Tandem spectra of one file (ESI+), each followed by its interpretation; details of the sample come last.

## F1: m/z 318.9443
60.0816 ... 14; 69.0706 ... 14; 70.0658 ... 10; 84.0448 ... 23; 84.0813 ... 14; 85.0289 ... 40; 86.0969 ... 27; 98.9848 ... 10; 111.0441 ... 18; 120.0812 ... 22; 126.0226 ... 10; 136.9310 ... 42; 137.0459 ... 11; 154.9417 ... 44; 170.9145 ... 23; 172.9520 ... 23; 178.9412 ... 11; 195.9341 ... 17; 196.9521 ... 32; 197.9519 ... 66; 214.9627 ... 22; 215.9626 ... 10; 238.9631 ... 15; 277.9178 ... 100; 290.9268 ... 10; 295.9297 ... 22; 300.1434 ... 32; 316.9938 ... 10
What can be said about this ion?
By mass alone: 86.0969 C5H12N+, 85.0289 C4H5O2+, 84.0813 C5H10N+, 84.0448 C4H6NO+, 70.0658 C4H8N+, 69.0706 C5H9+, 60.0816 C3H10N+. Retention time: 0.4 min.

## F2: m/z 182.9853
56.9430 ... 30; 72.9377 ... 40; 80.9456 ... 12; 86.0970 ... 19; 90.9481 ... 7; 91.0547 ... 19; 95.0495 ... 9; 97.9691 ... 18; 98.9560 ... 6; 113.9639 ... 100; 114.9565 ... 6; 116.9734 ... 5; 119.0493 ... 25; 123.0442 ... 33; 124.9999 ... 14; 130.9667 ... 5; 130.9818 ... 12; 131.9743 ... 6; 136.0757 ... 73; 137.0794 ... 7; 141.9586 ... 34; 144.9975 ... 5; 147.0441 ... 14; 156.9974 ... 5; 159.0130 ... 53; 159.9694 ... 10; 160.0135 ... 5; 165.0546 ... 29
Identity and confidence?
Likely inorganic or metal-containing ion. Retention time: 0.4 min.

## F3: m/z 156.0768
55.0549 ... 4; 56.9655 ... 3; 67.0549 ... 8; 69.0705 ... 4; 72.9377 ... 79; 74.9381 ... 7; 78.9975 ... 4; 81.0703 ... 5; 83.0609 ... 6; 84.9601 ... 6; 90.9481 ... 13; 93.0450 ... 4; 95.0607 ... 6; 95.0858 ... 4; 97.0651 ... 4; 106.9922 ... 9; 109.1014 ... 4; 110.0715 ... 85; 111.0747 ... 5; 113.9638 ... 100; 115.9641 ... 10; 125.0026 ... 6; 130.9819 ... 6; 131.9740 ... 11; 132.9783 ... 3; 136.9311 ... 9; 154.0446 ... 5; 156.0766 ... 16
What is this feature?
The ion is C6H10N3O2+. Much of the strong signal is not assigned to this ion. Retention time: 0.4 min.

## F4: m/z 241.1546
57.0706 ... 2 C4H9+; 58.0658 ... 14 C3H8N+; 67.0548 ... 2 C5H7+; 69.0341 ... 3 C4H5O+; 69.0705 ... 1 C5H9+; 70.0659 ... 2 C4H8N+; 72.9376 ... 2; 81.0340 ... 3 C5H5O+; 81.0703 ... 2 C6H9+; 84.0812 ... 9 C5H10N+; 85.0289 ... 3 C4H5O2+; 95.0858 ... 2 C7H11+; 98.9845 ... 15; 99.0443 ... 2 C5H7O2+; 109.0286 ... 4 C6H5O2+; 126.0222 ... 1; 127.0391 ... 3 C6H7O3+; 128.1069 ... 4 C7H14NO+; 136.9312 ... 3; 144.1019 ... 1 C7H14NO2+ loss of C5H7NO; 154.9417 ... 2; 170.9139 ... 9; 181.9794 ... 2; 188.9246 ... 6; 193.9300 ... 9; 196.0969 ... 5 C10H14NO3+ loss of C2H7N; 211.9405 ... 3; 241.1544 ... 100 C12H21N2O3+ precursor
Annotation?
Best ion formula, uncertain: C12H21N2O3+. This scan alone may not settle the call. Retention time: 0.5 min.

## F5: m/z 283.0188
55.0550 ... 5 C4H7+; 57.0342 ... 4 C3H5O+; 57.0705 ... 8 C4H9+; 67.0548 ... 4 C5H7+; 69.0705 ... 8 C5H9+; 81.0703 ... 7; 83.0859 ... 6; 86.0969 ... 4; 95.0859 ... 6; 110.0351 ... 5; 120.9662 ... 16; 133.0494 ... 4 C5H9O4+; 136.0139 ... 5; 136.9310 ... 5; 137.0456 ... 5 C4H9O5+; 150.0773 ... 9; 152.0570 ... 7; 153.0406 ... 62 C4H9O6+; 154.0249 ... 5; 154.9416 ... 6; 170.9137 ... 5; 185.0421 ... 7 C6H10NaO5+ loss of H3PO4; 246.9976 ... 9; 256.9392 ... 5; 258.9337 ... 4; 265.0076 ... 18; 268.8905 ... 4; 283.0184 ... 100 C6H13NaO9P+ precursor
What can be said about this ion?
Ion C6H13NaO9P+, likely [M+Na]+ of C6H13O9P; structure open. Retention time: 0.5 min.

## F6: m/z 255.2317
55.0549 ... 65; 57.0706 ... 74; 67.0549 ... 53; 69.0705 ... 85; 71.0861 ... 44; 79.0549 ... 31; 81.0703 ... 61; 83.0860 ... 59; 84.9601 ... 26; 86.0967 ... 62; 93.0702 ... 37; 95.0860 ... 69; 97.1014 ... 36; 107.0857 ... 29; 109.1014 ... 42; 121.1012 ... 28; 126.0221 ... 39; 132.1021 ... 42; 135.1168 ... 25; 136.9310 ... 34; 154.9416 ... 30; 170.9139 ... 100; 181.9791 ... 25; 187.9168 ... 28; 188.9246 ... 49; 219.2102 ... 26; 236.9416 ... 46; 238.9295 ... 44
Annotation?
By mass alone: 109.1014 C8H13+, 97.1014 C7H13+, 95.0860 C7H11+, 83.0860 C6H11+, 81.0703 C6H9+, 71.0861 C5H11+, 69.0705 C5H9+, 67.0549 C5H7+, 57.0706 C4H9+, 55.0549 C4H7+. Retention time: 0.5 min.

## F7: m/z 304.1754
69.0341 ... 14 C4H5O+; 70.0657 ... 8; 84.0448 ... 4; 84.0812 ... 5; 86.0968 ... 5; 97.0287 ... 5 C5H5O2+; 98.9844 ... 5; 109.0285 ... 6 C6H5O2+; 113.0599 ... 100 C6H9O2+; 114.0632 ... 8; 136.9311 ... 6; 142.9480 ... 12; 154.9412 ... 6; 163.9686 ... 10; 172.9524 ... 6; 181.9794 ... 30; 197.9516 ... 8; 199.9901 ... 13; 256.8989 ... 4; 261.9458 ... 6; 264.8954 ... 10; 270.9158 ... 8; 272.9034 ... 14; 279.9562 ... 16; 281.8990 ... 8; 282.9075 ... 10; 286.9887 ... 6; 290.9142 ... 6
What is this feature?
Tentatively C=C(C)C(=O)OCCOCCOCCOC(=O)C(=C)C (C14H22O6, [M+NH4]+). Class: Carboxylic acids and derivatives. Retention time: 0.5 min.
Structure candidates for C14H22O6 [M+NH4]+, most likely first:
C=C(C)C(=O)OCCOCCOCCOC(=O)C(=C)C (67%)
something else (33%)

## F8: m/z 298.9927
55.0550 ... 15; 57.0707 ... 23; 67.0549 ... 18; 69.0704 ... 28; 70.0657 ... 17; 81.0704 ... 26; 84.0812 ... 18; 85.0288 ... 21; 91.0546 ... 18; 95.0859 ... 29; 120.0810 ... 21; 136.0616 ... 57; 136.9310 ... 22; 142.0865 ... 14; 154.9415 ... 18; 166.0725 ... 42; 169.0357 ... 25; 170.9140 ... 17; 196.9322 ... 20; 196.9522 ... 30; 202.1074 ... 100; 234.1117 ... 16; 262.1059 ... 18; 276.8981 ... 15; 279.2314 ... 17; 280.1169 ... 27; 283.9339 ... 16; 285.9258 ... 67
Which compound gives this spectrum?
By mass alone: 95.0859 C7H11+, 91.0546 C7H7+, 85.0288 C4H5O2+, 84.0812 C5H10N+, 81.0704 C6H9+, 70.0657 C4H8N+, 69.0704 C5H9+, 67.0549 C5H7+, 57.0707 C4H9+, 55.0550 C4H7+. Retention time: 0.5 min.

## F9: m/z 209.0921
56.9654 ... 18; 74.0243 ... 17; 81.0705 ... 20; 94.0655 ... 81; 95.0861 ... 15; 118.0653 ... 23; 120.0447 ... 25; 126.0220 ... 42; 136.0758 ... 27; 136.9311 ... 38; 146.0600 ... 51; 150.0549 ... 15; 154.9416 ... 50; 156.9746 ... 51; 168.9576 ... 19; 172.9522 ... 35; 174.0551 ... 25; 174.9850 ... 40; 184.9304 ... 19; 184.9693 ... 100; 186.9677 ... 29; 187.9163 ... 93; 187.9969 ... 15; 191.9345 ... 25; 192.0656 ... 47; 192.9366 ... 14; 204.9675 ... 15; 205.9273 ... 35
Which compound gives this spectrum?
The ion is C10H13N2O3+. Much of the strong signal is not assigned to this ion. Retention time: 0.5 min.

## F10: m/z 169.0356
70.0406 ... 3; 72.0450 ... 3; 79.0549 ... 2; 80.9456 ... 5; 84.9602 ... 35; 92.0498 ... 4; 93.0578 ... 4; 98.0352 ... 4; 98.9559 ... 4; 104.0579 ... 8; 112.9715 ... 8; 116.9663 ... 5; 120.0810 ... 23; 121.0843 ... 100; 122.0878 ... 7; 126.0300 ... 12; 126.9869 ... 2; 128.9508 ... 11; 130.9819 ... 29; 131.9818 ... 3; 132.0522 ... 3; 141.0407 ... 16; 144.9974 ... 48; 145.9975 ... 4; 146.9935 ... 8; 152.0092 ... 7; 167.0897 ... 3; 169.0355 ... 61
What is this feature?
Best ion formula, uncertain: C5H5N4O3+. Much of the strong signal is not assigned to this ion. Retention time: 0.5 min.

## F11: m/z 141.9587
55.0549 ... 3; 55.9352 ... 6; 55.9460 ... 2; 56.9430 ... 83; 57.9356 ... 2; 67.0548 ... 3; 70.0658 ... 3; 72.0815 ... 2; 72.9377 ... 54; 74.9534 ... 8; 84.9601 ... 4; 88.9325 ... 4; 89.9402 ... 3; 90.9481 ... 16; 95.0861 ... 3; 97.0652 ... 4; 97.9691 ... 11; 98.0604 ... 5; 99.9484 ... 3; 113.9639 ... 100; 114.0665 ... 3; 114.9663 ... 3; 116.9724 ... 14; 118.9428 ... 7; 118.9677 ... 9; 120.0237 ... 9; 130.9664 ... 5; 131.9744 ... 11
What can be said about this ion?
Likely inorganic or metal-containing ion. Retention time: 0.5 min.

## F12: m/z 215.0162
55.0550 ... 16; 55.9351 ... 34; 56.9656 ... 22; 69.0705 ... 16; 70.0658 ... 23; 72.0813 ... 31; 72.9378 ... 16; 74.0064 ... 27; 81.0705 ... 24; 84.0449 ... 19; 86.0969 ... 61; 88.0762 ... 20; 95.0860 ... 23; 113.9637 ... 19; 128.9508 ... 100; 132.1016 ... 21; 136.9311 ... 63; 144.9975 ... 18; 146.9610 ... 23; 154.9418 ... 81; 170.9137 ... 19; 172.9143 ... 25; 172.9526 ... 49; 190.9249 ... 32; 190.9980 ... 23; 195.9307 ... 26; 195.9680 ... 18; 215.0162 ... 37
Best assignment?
Not annotated. Retention time: 0.5 min.

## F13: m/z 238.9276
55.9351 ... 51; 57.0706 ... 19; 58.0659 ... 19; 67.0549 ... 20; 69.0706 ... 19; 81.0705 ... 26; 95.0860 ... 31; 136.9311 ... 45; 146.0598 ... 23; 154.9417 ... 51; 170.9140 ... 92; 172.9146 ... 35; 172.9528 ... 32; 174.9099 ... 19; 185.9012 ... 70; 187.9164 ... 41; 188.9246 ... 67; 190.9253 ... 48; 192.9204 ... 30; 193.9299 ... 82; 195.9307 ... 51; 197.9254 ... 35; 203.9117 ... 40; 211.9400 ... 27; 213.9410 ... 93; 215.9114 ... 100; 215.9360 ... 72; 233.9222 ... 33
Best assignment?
Likely inorganic or metal-containing ion. Retention time: 0.5 min.

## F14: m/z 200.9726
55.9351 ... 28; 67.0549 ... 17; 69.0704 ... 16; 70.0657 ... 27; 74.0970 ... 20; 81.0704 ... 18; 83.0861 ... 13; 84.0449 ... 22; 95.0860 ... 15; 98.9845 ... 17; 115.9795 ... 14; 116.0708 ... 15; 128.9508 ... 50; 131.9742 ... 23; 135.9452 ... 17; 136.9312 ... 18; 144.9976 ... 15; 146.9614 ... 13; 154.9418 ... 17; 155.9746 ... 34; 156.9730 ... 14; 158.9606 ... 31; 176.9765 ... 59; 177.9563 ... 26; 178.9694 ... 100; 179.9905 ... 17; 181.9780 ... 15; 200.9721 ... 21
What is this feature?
Likely inorganic or metal-containing ion. Retention time: 0.5 min.

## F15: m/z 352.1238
60.0451 ... 20 C2H6NO+; 70.0659 ... 8 C4H8N+; 81.0340 ... 19 C5H5O+; 84.0449 ... 20 C4H6NO+; 84.0814 ... 19 C5H10N+; 85.0290 ... 8 C4H5O2+; 97.0288 ... 26 C5H5O2+; 98.9844 ... 42; 111.0444 ... 28 C6H7O2+; 120.0808 ... 16 C8H10N+; 121.0283 ... 44 C7H5O2+; 136.9310 ... 37; 139.0389 ... 100 C7H7O3+; 154.9415 ... 28; 167.0343 ... 18 C8H7O4+; 172.9527 ... 16; 179.0336 ... 9 C9H7O4+; 197.0450 ... 10; 219.0057 ... 21; 234.9086 ... 9; 237.0156 ... 8; 252.9176 ... 38; 270.8912 ... 19; 274.0914 ... 62; 318.8553 ... 25; 332.8735 ... 20; 334.9928 ... 9; 336.8659 ... 10
Annotation?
Ion C13H22NO10+, likely [M+H]+ of C13H21NO10; structure open. Retention time: 0.5 min.
Structure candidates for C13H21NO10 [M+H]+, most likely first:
N-Acetyl-9-O-acetylneuraminic acid, CC(=O)NC1C(O)CC(O)(C(=O)O)OC1C(O)C(O)COC(C)=O (23%)
7-O-Acetyl-N-acetylneuraminic acid, CC(=O)NC1C(O)CC(O)(C(=O)O)OC1C(OC(C)=O)C(O)CO (6%)
CC(=O)NC1C(OC(C)=O)CC(O)(C(=O)O)OC1C(O)C(O)CO (5%)
something else (66%)

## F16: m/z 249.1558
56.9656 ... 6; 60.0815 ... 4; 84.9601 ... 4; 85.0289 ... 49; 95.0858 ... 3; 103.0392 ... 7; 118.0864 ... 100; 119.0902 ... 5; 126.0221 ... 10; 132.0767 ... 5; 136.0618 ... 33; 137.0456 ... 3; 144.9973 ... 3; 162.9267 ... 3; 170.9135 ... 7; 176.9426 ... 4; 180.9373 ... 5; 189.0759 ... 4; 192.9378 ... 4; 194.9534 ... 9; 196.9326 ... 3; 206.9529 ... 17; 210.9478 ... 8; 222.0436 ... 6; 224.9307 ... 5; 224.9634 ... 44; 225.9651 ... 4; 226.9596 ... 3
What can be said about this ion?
By mass alone: 118.0864 C5H12NO2+. Retention time: 0.5 min.

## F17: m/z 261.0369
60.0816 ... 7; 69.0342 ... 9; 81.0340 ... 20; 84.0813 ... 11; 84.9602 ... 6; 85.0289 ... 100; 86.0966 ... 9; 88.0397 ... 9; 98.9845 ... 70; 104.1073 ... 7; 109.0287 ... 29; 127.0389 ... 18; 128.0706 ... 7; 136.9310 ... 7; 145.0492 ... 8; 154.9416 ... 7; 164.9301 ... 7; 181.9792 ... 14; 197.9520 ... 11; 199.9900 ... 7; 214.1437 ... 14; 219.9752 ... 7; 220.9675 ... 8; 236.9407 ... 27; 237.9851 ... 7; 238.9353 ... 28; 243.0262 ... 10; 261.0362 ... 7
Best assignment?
Losses from the precursor: C6H10O5 to 98.9845. By mass alone: 109.0287 C6H5O2+, 88.0397 C3H6NO2+, 85.0289 C4H5O2+, 81.0340 C5H5O+, 69.0342 C4H5O+, 60.0816 C3H10N+. Retention time: 0.5 min.

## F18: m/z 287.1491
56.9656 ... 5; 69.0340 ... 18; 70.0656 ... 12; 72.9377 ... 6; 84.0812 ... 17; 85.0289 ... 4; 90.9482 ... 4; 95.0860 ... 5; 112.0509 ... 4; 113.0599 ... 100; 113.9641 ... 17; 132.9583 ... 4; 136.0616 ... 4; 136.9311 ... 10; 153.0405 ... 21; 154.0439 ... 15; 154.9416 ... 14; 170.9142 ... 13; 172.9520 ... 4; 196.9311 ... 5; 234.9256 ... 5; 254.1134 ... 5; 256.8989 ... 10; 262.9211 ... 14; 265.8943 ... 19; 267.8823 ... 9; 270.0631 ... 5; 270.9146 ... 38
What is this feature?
By mass alone: 113.0599 C6H9O2+, 84.0812 C5H10N+, 70.0656 C4H8N+, 69.0340 C4H5O+. Retention time: 0.5 min.

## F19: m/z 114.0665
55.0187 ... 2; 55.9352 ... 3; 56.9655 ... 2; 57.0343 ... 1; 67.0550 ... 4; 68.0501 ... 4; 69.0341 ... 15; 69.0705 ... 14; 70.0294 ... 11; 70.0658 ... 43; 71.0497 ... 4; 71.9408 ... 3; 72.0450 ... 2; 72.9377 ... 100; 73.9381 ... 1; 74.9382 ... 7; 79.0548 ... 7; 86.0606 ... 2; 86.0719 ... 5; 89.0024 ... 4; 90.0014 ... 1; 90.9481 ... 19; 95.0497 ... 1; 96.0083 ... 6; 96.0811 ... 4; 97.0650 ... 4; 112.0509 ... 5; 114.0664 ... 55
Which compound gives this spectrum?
Best ion formula, uncertain: C4H8N3O+. This scan alone may not settle the call. Retention time: 0.5 min.

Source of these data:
Organism: Mus musculus
Acquired on: Q Exactive
Run details: extract: methanol-water (1:1); latitude and longitude as deposited: 35.19 N, 97.44 W; material: heart slices; method: C8 column, positive mode, Q Exactive
Project: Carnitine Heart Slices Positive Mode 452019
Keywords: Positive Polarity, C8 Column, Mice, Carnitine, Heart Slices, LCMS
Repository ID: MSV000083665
